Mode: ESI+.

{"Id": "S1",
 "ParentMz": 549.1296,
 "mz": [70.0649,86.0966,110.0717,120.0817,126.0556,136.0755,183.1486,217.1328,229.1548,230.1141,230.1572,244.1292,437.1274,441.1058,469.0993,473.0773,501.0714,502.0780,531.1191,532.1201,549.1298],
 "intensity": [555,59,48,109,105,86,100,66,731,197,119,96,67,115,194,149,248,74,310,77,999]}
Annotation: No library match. Formula: undetermined. Mass differences fit H2O to 531.1191. Low-mass fragments fit 126.0556 C6H8NO2+, 86.0966 C5H12N+, 70.0649 C4H8N+. Eluted at 6.5 min.

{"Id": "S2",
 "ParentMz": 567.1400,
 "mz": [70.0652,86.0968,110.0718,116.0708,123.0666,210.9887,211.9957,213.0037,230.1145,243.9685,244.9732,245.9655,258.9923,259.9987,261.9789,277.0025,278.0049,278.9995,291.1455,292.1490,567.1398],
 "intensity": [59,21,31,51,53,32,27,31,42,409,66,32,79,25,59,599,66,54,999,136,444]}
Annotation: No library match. Formula: undetermined. Low-mass fragments fit 116.0708 C5H10NO2+, 70.0652 C4H8N+. Eluted at 6.2 min.

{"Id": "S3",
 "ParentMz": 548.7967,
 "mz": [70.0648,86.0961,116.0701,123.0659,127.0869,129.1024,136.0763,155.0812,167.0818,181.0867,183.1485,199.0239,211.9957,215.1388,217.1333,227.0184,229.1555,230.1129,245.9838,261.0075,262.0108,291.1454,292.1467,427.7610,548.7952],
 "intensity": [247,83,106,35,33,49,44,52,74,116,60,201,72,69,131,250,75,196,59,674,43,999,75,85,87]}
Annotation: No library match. Formula: undetermined. Low-mass fragments fit 116.0701 C5H10NO2+, 86.0961 C5H12N+, 70.0648 C4H8N+. Eluted at 6.9 min.

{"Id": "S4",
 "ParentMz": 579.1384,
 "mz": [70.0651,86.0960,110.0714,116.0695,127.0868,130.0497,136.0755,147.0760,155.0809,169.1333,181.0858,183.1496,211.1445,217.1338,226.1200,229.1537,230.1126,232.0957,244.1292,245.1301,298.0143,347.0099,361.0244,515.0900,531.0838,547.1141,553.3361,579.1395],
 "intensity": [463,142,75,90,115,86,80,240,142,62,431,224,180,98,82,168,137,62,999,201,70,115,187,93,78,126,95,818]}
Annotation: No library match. Formula: undetermined. Mass differences fit CH4O to 547.1141. Low-mass fragments fit 147.0760 C5H11N2O3+, 130.0497 C5H8NO3+, 127.0868 C6H11N2O+, 116.0695 C5H10NO2+, 86.0960 C5H12N+, 70.0651 C4H8N+. Eluted at 7.2 min.

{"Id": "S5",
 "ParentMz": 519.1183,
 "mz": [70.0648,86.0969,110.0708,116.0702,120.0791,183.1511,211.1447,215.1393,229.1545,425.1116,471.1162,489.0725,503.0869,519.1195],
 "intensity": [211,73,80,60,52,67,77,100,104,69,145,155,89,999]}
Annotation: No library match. Ranked ion formulas (unconfirmed): C25H24N2NaO7S+ (94% of fragment height). Mass differences fit CH4S to 471.1162. Low-mass fragments fit 116.0702 C5H10NO2+, 110.0708 C5H8N3+, 86.0969 C5H12N+, 70.0648 C4H8N+. Eluted at 7.4 min.

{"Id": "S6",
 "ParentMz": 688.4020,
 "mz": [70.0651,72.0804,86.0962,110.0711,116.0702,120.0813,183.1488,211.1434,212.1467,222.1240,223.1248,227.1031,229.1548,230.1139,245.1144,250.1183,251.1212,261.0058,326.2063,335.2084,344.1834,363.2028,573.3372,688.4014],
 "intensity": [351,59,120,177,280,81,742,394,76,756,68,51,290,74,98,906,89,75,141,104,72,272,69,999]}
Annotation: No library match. Formula: undetermined. Low-mass fragments fit 120.0813 C8H10N+, 116.0702 C5H10NO2+, 86.0962 C5H12N+, 72.0804 C4H10N+, 70.0651 C4H8N+. Eluted at 7.7 min.

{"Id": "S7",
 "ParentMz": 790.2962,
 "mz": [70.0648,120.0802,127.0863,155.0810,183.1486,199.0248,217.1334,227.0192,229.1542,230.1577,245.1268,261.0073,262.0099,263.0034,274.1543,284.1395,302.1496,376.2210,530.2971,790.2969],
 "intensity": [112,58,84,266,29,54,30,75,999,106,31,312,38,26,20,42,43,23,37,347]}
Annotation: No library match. Formula: undetermined. Low-mass fragments fit 120.0802 C8H10N+, 70.0648 C4H8N+. Eluted at 8.0 min.

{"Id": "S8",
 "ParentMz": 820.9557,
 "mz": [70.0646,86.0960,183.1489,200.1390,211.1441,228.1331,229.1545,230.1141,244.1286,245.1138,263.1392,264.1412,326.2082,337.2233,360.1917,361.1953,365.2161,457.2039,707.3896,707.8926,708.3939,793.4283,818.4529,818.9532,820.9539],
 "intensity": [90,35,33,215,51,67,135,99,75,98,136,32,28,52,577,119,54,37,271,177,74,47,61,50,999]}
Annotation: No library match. Formula: undetermined. Low-mass fragments fit 86.0960 C5H12N+, 70.0646 C4H8N+. Eluted at 7.3 min.

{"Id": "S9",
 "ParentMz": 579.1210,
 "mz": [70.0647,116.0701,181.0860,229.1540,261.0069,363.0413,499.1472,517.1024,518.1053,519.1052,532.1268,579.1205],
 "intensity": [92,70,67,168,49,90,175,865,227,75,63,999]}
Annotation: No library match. Formula: undetermined. Low-mass fragments fit 116.0701 C5H10NO2+, 70.0647 C4H8N+. Eluted at 8.4 min.

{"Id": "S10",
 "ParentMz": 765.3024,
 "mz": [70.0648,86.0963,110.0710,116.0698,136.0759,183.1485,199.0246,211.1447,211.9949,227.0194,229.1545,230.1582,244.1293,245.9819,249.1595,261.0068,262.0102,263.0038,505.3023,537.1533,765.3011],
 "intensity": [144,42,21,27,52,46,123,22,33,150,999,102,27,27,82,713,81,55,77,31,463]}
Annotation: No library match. Formula: undetermined. Low-mass fragments fit 136.0759 C8H10NO+, 70.0648 C4H8N+. Eluted at 8.3 min.

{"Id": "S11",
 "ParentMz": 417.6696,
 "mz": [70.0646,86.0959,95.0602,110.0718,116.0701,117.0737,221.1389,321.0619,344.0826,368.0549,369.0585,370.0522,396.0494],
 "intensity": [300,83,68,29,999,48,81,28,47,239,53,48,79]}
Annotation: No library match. Formula: undetermined. Low-mass fragments fit 116.0701 C5H10NO2+, 95.0602 C5H7N2+, 86.0959 C5H12N+, 70.0646 C4H8N+. Eluted at 8.6 min.

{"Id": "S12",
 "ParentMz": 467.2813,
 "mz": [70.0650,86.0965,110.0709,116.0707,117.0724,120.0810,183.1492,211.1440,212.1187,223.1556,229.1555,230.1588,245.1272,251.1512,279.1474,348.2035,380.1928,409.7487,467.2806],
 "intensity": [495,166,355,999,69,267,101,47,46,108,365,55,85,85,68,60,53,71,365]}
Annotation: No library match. Formula: undetermined. Low-mass fragments fit 120.0810 C8H10N+, 116.0707 C5H10NO2+, 86.0965 C5H12N+, 70.0650 C4H8N+. Eluted at 6.7 min.

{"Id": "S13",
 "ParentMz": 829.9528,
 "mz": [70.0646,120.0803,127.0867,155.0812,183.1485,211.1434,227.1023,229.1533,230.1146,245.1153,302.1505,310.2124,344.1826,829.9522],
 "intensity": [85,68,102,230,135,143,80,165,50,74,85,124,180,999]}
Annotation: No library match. Formula: undetermined. Low-mass fragments fit 127.0867 C6H11N2O+, 120.0803 C8H10N+, 70.0646 C4H8N+. Eluted at 8.4 min.

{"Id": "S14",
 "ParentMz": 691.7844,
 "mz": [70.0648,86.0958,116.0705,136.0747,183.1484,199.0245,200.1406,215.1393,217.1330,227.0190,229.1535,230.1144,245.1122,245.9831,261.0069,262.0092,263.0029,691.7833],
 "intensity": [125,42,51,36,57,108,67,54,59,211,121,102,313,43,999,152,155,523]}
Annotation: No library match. Formula: undetermined. Low-mass fragments fit 116.0705 C5H10NO2+, 70.0648 C4H8N+. Eluted at 7.6 min.

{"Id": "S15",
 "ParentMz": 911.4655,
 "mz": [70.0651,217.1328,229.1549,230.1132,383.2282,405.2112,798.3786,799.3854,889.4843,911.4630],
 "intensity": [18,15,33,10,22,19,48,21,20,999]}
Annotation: Ion formula probably C46H64N8NaO10+. This ion alone may not settle the call. Estimated probability 0.70. Eluted at 6.4 min.
Peaks: 70.0651: C4H8N+ | 217.1328: C13H17N2O+ | 911.4630: C46H64N8NaO10+ (precursor)

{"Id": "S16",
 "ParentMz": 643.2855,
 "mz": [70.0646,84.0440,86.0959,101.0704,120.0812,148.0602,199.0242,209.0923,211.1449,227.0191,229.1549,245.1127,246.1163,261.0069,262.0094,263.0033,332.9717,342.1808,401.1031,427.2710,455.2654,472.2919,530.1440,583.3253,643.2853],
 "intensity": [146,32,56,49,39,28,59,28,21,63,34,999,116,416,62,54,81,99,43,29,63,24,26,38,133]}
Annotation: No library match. Formula: undetermined. Low-mass fragments fit 86.0959 C5H12N+, 70.0646 C4H8N+. Eluted at 8.1 min.

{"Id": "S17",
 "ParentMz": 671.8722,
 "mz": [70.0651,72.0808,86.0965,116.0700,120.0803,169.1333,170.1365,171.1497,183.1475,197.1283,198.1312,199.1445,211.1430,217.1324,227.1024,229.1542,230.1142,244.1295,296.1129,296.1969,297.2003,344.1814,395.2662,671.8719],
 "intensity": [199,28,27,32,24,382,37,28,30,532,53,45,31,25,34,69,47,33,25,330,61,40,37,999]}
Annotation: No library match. Formula: undetermined. Low-mass fragments fit 171.1497 C9H19N2O+, 116.0700 C5H10NO2+, 86.0965 C5H12N+, 72.0808 C4H10N+, 70.0651 C4H8N+. Eluted at 7.2 min.

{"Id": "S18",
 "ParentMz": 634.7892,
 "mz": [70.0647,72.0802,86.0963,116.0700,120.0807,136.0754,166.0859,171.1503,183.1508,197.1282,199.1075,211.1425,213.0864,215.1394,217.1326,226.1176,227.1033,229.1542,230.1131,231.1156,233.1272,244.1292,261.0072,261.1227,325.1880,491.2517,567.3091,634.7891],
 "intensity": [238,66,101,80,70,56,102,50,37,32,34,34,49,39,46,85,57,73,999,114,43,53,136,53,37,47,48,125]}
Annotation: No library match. Formula: undetermined. Low-mass fragments fit 120.0807 C8H10N+, 116.0700 C5H10NO2+, 86.0963 C5H12N+, 72.0802 C4H10N+, 70.0647 C4H8N+. Eluted at 7.3 min.

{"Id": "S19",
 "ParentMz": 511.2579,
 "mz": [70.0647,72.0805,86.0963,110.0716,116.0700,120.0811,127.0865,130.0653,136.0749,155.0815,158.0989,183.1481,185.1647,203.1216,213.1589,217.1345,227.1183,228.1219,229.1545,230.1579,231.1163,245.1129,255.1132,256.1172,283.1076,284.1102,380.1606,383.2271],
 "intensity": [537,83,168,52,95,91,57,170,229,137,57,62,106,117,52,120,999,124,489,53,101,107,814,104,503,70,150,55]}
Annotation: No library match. Formula: undetermined. Low-mass fragments fit 130.0653 C9H8N+, 120.0811 C8H10N+, 116.0700 C5H10NO2+, 86.0963 C5H12N+, 72.0805 C4H10N+, 70.0647 C4H8N+. Eluted at 6.8 min.

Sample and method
Organism or sample type: Burkholderia
Acquired on: impact
Strain: Burkholderia cenocepacia J2315
Extract: solid-phase extraction
Medium: LB
Time: 24 h
Title: Burkholderia trimethoprim LB
Tags: Burkholderia, Trimethoprim
